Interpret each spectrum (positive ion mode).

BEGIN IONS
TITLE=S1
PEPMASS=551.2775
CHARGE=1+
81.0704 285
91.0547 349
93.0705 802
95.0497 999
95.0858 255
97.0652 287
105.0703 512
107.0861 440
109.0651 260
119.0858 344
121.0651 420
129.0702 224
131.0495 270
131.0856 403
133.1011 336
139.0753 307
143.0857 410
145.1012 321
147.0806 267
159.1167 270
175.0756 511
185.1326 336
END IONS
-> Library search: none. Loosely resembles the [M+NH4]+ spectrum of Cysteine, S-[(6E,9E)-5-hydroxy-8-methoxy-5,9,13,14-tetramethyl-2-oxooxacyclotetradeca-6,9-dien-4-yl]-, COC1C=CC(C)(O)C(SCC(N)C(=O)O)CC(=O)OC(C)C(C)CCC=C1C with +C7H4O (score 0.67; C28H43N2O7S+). No confident formula. By mass alone: 147.0806 C10H11O+, 143.0857 C11H11+, 131.0856 C10H11+, 129.0702 C10H9+, 121.0651 C8H9O+, 119.0858 C9H11+, 109.0651 C7H9O+, 107.0861 C8H11+, 105.0703 C8H9+, 97.0652 C6H9O+, 95.0858 C7H11+, 95.0497 C6H7O+, 93.0705 C7H9+, 91.0547 C7H7+, 81.0704 C6H9+. RT 8.9 min.

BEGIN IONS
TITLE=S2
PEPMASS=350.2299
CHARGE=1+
79.0549 30 C6H7+
81.0705 102 C6H9+
93.0705 49 C7H9+
95.0861 63 C7H11+
97.0653 29 C6H9O+
107.0860 51 C8H11+
109.1016 30 C8H13+
112.1124 36 C7H14N+
119.0859 48 C9H11+
121.1015 59 C9H13+
133.1014 37
269.1902 51
279.2795 28
287.1645 48
287.2010 49
297.1859 31
315.1588 76
315.1960 75
332.7381 167
333.1699 111
333.2059 57
350.2310 999 precursor
END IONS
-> Composition C18H33NNaO4+; not identified further. Another ion of the same compound would help confirm this. Estimated probability 0.96. RT 8.9 min.

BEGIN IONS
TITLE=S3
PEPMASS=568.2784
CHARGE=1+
79.0549 217 C6H7+
81.0706 395 C6H9+
91.0548 168 C7H7+
93.0705 359 C7H9+
95.0860 277 C7H11+
107.0859 275 C8H11+
109.1015 171 C8H13+
119.0858 150 C9H11+
121.1014 365 C9H13+
123.1172 173 C9H15+
131.0858 226 C10H11+
133.1014 274
135.1169 633 C10H15+
145.1013 207
147.1170 230 C11H15+
149.1328 424 C11H17+
159.1168 230 C12H15+
173.1324 218 C13H17+
215.1797 999 C16H23+
233.1902 957 C16H25O+
307.2273 164 C19H31O3+
325.2375 155 C19H33O4+
END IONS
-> Tentatively the lipid SQMG 16:3 (C25H42O11S, [M+NH4]+). Estimated probability 0.73. RT 9.0 min.

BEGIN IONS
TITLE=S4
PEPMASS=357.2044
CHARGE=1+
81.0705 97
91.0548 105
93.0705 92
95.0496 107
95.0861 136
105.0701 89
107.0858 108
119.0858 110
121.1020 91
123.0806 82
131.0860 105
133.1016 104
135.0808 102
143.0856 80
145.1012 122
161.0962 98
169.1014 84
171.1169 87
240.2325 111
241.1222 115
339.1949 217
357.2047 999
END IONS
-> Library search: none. No confident formula. Losses from the precursor: H2O to 339.1949. By mass alone: 169.1014 C13H13+, 161.0962 C11H13O+, 143.0856 C11H11+, 135.0808 C9H11O+, 131.0860 C10H11+, 123.0806 C8H11O+, 121.1020 C9H13+, 119.0858 C9H11+, 107.0858 C8H11+, 105.0701 C8H9+, 95.0861 C7H11+, 95.0496 C6H7O+, 93.0705 C7H9+, 91.0548 C7H7+, 81.0705 C6H9+. RT 9.3 min.

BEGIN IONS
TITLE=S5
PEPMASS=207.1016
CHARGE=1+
85.0290 171 C4H5O2+ loss of C8H10O
91.0547 115 C7H7+ loss of C5H8O3
93.0704 72 C7H9+ loss of C5H6O3
105.0702 190 C8H9+ loss of C4H6O3
107.0859 73 C8H11+ loss of C4H4O3
109.0652 140 C7H9O+ loss of C5H6O2
119.0858 223 C9H11+ loss of C3H4O3
121.1015 88 C9H13+ loss of C3H2O3
123.0808 99 C8H11O+ loss of C4H4O2
123.1171 101 C9H15+ loss of C3O3
133.0648 83 C9H9O+ loss of C3H6O2
133.1014 152
147.0804 305 C10H11O+ loss of C2H4O2
147.1168 147
149.0963 107 C10H13O+ loss of C2H2O2
151.0755 90 C9H11O2+ loss of C3H4O
161.0963 191 C11H13O+ loss of CH2O2
161.1324 112
165.1273 67
189.0911 999 C12H13O2+ loss of H2O
189.1272 101
207.1006 235 precursor
END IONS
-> C12H15O3+; most likely C12H14O3 as [M+H]+. No structure assigned. Estimated probability 0.84. RT 9.4 min.

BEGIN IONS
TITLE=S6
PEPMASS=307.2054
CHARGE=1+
81.0706 462 C6H9+
91.0548 347 C7H7+
93.0705 371 C7H9+
95.0497 549 C6H7O+
97.0653 351 C6H9O+
105.0703 594 C8H9+
119.0858 739 C9H11+ loss of C13H16O
131.0856 475 C10H11+ loss of C12H16O
133.1014 999
143.0856 667 C11H11+ loss of C11H16O
145.1013 592
157.1013 582 C12H13+ loss of C10H14O
159.1171 466 C12H15+ loss of C10H12O
169.1015 481 C13H13+ loss of C9H14O
171.1169 419 C13H15+ loss of C9H12O
173.1328 379 C13H17+ loss of C9H10O
182.1094 349 C14H14+•
183.1169 477 C14H15+ loss of C8H12O
197.1328 536 C15H17+ loss of C7H10O
221.1327 353 C17H17+ loss of C5H10O
247.1302 364
307.2065 644 precursor
END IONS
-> Tentative composition C22H27O+. Estimated probability 0.81. RT 10.4 min.

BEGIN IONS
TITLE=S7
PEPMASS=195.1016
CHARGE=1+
75.0447 101 C3H7O2+ loss of C8H8O
79.0548 57 C6H7+ loss of C5H8O3
81.0707 142 C6H9+ loss of C5H6O3
89.0603 68
93.0705 108 C7H9+ loss of C4H6O3
95.0497 107 C6H7O+ loss of C5H8O2
95.0860 248 C7H11+ loss of C4H4O3
107.0858 228 C8H11+ loss of C3H4O3
109.1016 68 C8H13+ loss of C3H2O3
119.0858 100 C9H11+ loss of C2H4O3
121.0651 174 C8H9O+ loss of C3H6O2
121.1015 319 C9H13+ loss of C2H2O3
135.0806 93 C9H11O+ loss of C2H4O2
135.1170 116
137.1326 53
139.0756 101 C8H11O2+ loss of C3H4O
149.1325 59
163.0753 999 C10H11O2+ loss of CH4O
167.0705 105 C9H11O3+ loss of C2H4
177.0910 304 C11H13O2+ loss of H2O
177.1638 591
195.1015 151 precursor
END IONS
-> C11H15O3+; most likely C11H14O3 as [M+H]+. No structure assigned. Estimated probability 0.86. RT 10.4 min.

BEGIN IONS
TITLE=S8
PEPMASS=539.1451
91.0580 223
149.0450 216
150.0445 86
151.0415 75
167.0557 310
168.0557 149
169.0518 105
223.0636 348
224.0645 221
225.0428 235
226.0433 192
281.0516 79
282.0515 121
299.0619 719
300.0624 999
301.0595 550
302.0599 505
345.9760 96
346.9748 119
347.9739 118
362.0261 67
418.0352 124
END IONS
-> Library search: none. No confident formula. By mass alone: 169.0518 C9H5N4+, 168.0557 C10H6N3+, 149.0450 C5H9O5+. RT 11.8 min.

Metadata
Source given for the study: environmental samples
Mass spectrometer: Q Exactive
Preparation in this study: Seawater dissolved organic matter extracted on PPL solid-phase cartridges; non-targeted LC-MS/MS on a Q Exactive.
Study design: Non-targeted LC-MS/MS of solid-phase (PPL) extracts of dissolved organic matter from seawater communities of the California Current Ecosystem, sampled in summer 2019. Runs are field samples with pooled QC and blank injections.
Extract: PPL solid-phase extraction
Material: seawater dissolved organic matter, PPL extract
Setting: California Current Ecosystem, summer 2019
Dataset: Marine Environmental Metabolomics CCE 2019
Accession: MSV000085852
